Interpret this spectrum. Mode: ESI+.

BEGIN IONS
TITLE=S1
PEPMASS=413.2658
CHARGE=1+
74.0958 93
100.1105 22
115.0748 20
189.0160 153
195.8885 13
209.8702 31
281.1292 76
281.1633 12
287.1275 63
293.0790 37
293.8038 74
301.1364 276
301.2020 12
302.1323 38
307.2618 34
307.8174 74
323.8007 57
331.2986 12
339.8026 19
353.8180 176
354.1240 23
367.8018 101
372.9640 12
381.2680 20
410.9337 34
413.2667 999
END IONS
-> Best ion formula, uncertain: C24H38NaO4+.

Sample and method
Source: Homo sapiens
Instrument: 6545 Q-TOF LC/MS
Study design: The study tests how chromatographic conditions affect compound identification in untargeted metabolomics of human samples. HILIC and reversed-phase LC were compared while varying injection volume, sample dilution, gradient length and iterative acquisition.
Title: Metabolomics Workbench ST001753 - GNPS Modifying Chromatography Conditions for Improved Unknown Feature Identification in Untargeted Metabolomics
Tags: GNPS
MassIVE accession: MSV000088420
